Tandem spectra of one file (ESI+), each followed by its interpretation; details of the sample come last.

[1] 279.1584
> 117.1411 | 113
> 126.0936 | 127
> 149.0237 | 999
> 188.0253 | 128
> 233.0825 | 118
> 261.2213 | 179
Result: C16H23O4+; most likely C16H22O4 as [M+H]+. No structure assigned. Likely class: Benzene and substituted derivatives. tR 9 s.
Peaks:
- 149.0237: C8H5O3+
Chance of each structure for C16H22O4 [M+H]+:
- Diisobutyl phthalate, CC(C)COC(=O)c1ccccc1C(=O)OCC(C)C (0.24)
- Octyl hydrogen phthalate, CCCCCCCCOC(=O)c1ccccc1C(=O)O (0.07)
- Dibutyl phthalate, CCCCOC(=O)c1ccccc1C(=O)OCCCC (0.06)
- 2-Methyl butyl propyl phthalate, CCCOC(=O)c1ccccc1C(=O)OCC(C)CC (0.03)
- something else (0.60)

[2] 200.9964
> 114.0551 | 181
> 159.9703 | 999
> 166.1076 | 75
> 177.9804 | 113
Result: Likely inorganic or metal-containing ion. This scan alone may not settle the call. tR 23 s.

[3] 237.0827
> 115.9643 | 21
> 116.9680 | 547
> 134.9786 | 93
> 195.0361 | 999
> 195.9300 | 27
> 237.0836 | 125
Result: Probably not a sample metabolite as such: calcium adduct ion, CaC8H21O3S+. tR 37 s.

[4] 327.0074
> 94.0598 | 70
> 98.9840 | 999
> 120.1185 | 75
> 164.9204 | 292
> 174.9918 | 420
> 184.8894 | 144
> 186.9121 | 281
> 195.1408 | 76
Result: Tentative composition C9H19Cl3O4P+. Likely class: Organic phosphoric acids and derivatives. tR 45 s.
Chance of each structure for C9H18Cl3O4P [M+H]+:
- Tris(1-chloro-2-propyl)phosphate, CC(CCl)OP(=O)(OC(C)CCl)OC(C)CCl (0.20)
- something else (0.80)

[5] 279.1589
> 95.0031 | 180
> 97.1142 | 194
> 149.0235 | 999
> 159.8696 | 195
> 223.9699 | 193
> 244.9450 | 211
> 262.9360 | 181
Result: C16H23O4+; most likely C16H22O4 as [M+H]+. No structure assigned. tR 70 s.

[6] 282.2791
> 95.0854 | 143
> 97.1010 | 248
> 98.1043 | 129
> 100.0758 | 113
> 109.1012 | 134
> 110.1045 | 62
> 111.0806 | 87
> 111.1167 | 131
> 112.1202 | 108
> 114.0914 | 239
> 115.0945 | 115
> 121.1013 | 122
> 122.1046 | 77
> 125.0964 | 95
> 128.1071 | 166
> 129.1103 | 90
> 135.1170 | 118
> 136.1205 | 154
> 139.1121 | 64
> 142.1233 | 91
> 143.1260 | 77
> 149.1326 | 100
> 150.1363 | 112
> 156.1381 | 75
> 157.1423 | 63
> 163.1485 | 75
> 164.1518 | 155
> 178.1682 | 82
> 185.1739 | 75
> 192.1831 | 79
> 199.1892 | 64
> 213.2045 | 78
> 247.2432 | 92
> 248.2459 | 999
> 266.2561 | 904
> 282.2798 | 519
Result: The ion is C18H36NO+. Much of the strong signal is not assigned to this ion. tR 123 s.

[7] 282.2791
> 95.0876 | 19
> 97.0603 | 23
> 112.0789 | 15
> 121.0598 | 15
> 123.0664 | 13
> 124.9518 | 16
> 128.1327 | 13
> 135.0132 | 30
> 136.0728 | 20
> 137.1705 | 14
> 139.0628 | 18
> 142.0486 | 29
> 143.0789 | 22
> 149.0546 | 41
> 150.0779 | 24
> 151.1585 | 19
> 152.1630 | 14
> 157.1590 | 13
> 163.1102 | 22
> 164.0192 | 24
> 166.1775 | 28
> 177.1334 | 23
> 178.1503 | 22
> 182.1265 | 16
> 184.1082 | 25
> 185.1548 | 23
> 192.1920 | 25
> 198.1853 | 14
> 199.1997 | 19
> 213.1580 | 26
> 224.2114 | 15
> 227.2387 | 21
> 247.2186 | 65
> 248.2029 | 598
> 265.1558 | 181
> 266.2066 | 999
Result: Tentative composition C18H36NO+. This scan alone may not settle the call. Much of the strong signal is not assigned to this ion. tR 125 s.

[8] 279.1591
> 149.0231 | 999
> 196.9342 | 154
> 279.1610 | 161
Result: C16H23O4+; most likely C16H22O4 as [M+H]+. No structure assigned. Likely class: Benzene and substituted derivatives. This scan alone may not settle the call. tR 131 s.
Peaks:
- 279.1610: C16H23O4+ precursor
- 149.0231: C8H5O3+
Chance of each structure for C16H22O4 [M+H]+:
- Dibutyl phthalate, CCCCOC(=O)c1ccccc1C(=O)OCCCC (0.22)
- Diisobutyl phthalate, CC(C)COC(=O)c1ccccc1C(=O)OCC(C)C (0.05)
- Octyl hydrogen phthalate, CCCCCCCCOC(=O)c1ccccc1C(=O)O (0.04)
- something else (0.69)

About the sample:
Sample origin: Homo sapiens
Mass spectrometer: LTQ Orbitrap Velos
Preparation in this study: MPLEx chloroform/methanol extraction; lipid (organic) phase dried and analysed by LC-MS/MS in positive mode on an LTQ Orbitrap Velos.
This injection: material: Calu-3 2B4 cells; method: lipidomics, positive mode; treatment: MERS-CoV expressing RFP infection; time: 3 hours
Data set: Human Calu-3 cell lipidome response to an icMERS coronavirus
